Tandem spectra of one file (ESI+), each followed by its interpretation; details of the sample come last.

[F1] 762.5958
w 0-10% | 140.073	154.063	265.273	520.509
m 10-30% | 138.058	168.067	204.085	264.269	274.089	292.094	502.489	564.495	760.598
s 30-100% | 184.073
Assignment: Tentatively the lipid PC 34:0 (C42H84NO8P, [M+H]+). A better scan would help confirm this. (p = 0.66). Eluted at 7.9 min.

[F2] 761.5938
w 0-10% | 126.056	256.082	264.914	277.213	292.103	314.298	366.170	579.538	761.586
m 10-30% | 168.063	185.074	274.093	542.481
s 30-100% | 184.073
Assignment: Tentatively the lipid SM 40:5;O2 (C45H83N2O6P, [M+H-H2O]+). (p = 0.57). Eluted at 8.3 min.

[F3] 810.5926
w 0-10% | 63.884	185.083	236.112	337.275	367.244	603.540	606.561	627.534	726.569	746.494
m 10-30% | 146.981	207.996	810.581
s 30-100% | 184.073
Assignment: Tentative composition C44H86NNaO8P+. A better scan would help confirm this. (p = 0.77). Eluted at 9.0 min.

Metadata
Acquired on: maXis
Study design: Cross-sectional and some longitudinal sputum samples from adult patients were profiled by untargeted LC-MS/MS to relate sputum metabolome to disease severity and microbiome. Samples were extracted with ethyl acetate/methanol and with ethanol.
Sample: method: C18 reversed-phase, positive ESI, maXis qTOF; run type: blank
Project: Cross Sectional CF Sputum Samples
Keywords: cystic fibrosis, sputum
